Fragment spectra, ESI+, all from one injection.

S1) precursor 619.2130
tall, > 33 %: [130.050 [C5H8NO3+]; 147.044 [C9H7O2+]; 490.170 [C24H28NO10+]; 619.213 [C29H35N2O13+ (precursor)]]
medium, 8–33 %: [163.039 [C9H7O3+]; 198.076 [C9H12NO4+]; 293.101 [C15H17O6+]; 334.761; 334.798]
short, ≤ 8 %: [82.063; 82.926; 165.811; 170.172; 370.718; 381.725; 456.333]
Annotation: Ion formula probably C29H35N2O13+. Likely class: Carboxylic acids and derivatives. Confidence 0.81. Observed at 120 s.

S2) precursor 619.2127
tall, > 33 %: [130.050 [C5H8NO3+]; 147.044 [C9H7O2+]; 198.076 [C9H12NO4+]; 490.169; 619.211 [C29H35N2O13+ (precursor)]]
medium, 8–33 %: [293.101 [C15H17O6+]; 327.118; 334.770]
short, ≤ 8 %: [62.957; 82.938; 185.839; 334.826; 372.194; 436.072; 549.942; 602.184]
Annotation: Ion formula probably C29H35N2O13+. Likely class: Carboxylic acids and derivatives. Confidence 0.81. Observed at 122 s.

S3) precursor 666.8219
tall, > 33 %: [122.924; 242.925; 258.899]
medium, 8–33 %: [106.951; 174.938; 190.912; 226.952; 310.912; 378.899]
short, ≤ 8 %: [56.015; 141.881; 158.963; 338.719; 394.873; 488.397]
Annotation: Reads as inorganic or metal-containing ion. Confidence 0.80. Observed at 107 s.

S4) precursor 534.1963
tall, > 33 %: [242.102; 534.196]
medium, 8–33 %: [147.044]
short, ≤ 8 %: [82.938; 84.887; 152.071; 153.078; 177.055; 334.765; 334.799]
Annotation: Candidate ion formulas, none certain: C26H32NO11+, score 0.66. Under C26H32NO11+: fragments: 242.102 C11H16NO5+, 177.055 C10H9O3+, 152.071 C8H10NO2+, 147.044 C9H7O2+. Observed at 119 s.

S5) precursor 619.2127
tall, > 33 %: [130.050 [C5H8NO3+]; 147.044 [C9H7O2+]; 198.076 [C9H12NO4+]; 490.170 [C24H28NO10+]; 619.212 [C29H35N2O13+ (precursor)]]
medium, 8–33 %: [293.101 [C15H17O6+]]
short, ≤ 8 %: [59.904; 119.957; 121.932; 154.052; 163.039 [C9H7O3+]; 180.066; 196.010; 289.890; 310.091; 327.117; 546.520; 602.188 [C29H32NO13+ (loss of NH3)]]
Annotation: Ion formula probably C29H35N2O13+. Likely class: Carboxylic acids and derivatives. Confidence 0.81. Observed at 118 s.

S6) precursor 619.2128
tall, > 33 %: [130.050 [C5H8NO3+]; 147.044 [C9H7O2+]; 198.076 [C9H12NO4+]; 490.170 [C24H28NO10+]; 619.213 [C29H35N2O13+ (precursor)]]
medium, 8–33 %: [293.102 [C15H17O6+]]
short, ≤ 8 %: [71.912; 115.958; 163.038; 327.117 [C26H15+]; 602.181]
Annotation: Ion formula probably C29H35N2O13+. Confidence 0.81. Observed at 123 s.

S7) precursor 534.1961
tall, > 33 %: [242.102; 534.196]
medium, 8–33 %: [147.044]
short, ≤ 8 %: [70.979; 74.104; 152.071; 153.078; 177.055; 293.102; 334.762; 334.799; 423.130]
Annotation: Candidate ion formulas, none certain: C26H32NO11+, score 0.66. Under C26H32NO11+: fragment formulas: 423.130 C20H23O10+, 293.102 C15H17O6+, 242.102 C11H16NO5+, 177.055 C10H9O3+, 152.071 C8H10NO2+, 147.044 C9H7O2+. Observed at 121 s.

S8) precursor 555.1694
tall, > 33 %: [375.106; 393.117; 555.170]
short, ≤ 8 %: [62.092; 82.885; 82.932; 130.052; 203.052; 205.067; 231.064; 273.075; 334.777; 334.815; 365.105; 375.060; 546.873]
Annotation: Candidate ion formulas, none certain: C23H32NaO14+, score 0.38. Precursor loses C6H10O5 to 393.117, C6H12O6 to 375.106. Observed at 114 s.

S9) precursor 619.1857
tall, > 33 %: [277.070 [C14H13O6+]]
medium, 8–33 %: [231.029 [C12H7O5+]; 245.045 [C13H9O5+]; 246.052 [C13H10O5+•]; 247.059 [C13H11O5+]; 263.054; 619.183 [C26H35O17+ (precursor)]]
short, ≤ 8 %: [57.015; 506.450; 528.039; 614.457]
Annotation: Ion formula probably C26H35O17+. Confidence 0.58. Observed at 113 s.

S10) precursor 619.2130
tall, > 33 %: [130.050 [C5H8NO3+]; 147.044 [C9H7O2+]; 198.076 [C9H12NO4+]; 490.171 [C24H28NO10+]; 619.213 [C29H35N2O13+ (precursor)]]
medium, 8–33 %: [293.102 [C15H17O6+]]
short, ≤ 8 %: [61.008; 80.087; 163.039 [C9H7O3+]; 180.065 [C9H10NO3+]; 310.095; 327.117 [C26H15+]; 602.183]
Annotation: Ion formula probably C29H35N2O13+. Likely class: Carboxylic acids and derivatives. Confidence 0.81. Observed at 119 s.

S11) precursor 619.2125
tall, > 33 %: [130.050 [C5H8NO3+]; 147.044 [C9H7O2+]; 198.076 [C9H12NO4+]; 490.170 [C24H28NO10+]; 619.212 [C29H35N2O13+ (precursor)]]
medium, 8–33 %: [293.101 [C15H17O6+]]
short, ≤ 8 %: [74.044; 180.066 [C9H10NO3+]; 327.117 [C26H15+]; 366.729; 376.012]
Annotation: Ion formula probably C29H35N2O13+. Likely class: Carboxylic acids and derivatives. Confidence 0.81. Observed at 124 s.

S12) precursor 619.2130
tall, > 33 %: [130.050 [C5H8NO3+]; 147.044 [C9H7O2+]; 198.076 [C9H12NO4+]; 490.170 [C24H28NO10+]; 619.213 [C29H35N2O13+ (precursor)]]
medium, 8–33 %: [293.103 [C15H17O6+]]
short, ≤ 8 %: [163.038; 222.199]
Annotation: Ion formula probably C29H35N2O13+. Likely class: Carboxylic acids and derivatives. Confidence 0.81. Observed at 121 s.

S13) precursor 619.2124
tall, > 33 %: [130.050 [C5H8NO3+]; 147.044 [C9H7O2+]; 490.170 [C24H28NO10+]; 619.212 [C29H35N2O13+ (precursor)]]
medium, 8–33 %: [198.076 [C9H12NO4+]; 293.101 [C15H17O6+]]
short, ≤ 8 %: [58.030; 64.056; 147.871; 327.121 [C14H19N2O7+]; 490.241]
Annotation: Ion formula probably C29H35N2O13+. Likely class: Carboxylic acids and derivatives. Confidence 0.81. Observed at 124 s.

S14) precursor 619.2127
tall, > 33 %: [130.050 [C5H8NO3+]; 147.044 [C9H7O2+]; 490.170 [C24H28NO10+]; 619.214 [C29H35N2O13+ (precursor)]]
medium, 8–33 %: [99.980; 163.039 [C9H7O3+]; 198.076 [C9H12NO4+]; 293.101 [C15H17O6+]; 334.728; 334.771; 444.987]
short, ≤ 8 %: [132.127; 141.863; 286.010; 423.057 [C18H15O12+]; 602.183]
Annotation: Ion formula probably C29H35N2O13+. Likely class: Carboxylic acids and derivatives. Confidence 0.81. Observed at 125 s.

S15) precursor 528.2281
tall, > 33 %: [71.050 [C4H7O+]; 85.029 [C4H5O2+]; 129.055 [C6H9O3+]; 331.138 [C15H23O8+]]
medium, 8–33 %: [139.075 [C8H11O2+]; 147.065 [C6H11O4+]; 149.060 [C9H9O2+]; 167.071 [C9H11O3+]; 180.086 [C6H14NO5+]; 198.097 [C6H16NO6+]]
short, ≤ 8 %: [51.989; 111.044 [C6H7O2+]; 146.029; 151.075 [C9H11O2+]; 152.056 [C4H10NO5+]; 185.081 [C9H13O4+]; 213.222 [C14H29O+]; 437.348]
Annotation: Ion formula probably C21H38NO14+. Confidence 0.84. Observed at 114 s.
Structure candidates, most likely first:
  CC(=O)NC1C(C)OC(CO)C(OC2OC(CO)C(O)C(O)C2O)C1OC1OC(C)C(O)C(O)C1O as [M+H]+ 5%
  C#CCOC1OC(CO)C(OC2OC(C)C(O)C(O)C2O)C(O)C1OC1OC(C)C(O)C(O)C1O as [M+NH4]+ 5%
  COC1OC(C)C(O)C(O)C1OC1OC(CO)C(O)C(OC2OC(C)C(O)C(O)C2O)C1NC(C)=O as [M+H]+ 4%
  not listed 86%

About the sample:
Organism: Veronicastrum virginicum
MS platform: Orbitrap Fusion
Study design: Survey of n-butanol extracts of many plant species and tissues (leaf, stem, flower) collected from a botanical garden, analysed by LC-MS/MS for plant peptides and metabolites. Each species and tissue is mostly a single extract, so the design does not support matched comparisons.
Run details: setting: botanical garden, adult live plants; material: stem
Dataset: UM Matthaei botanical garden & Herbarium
Tags: Plant peptides
Repository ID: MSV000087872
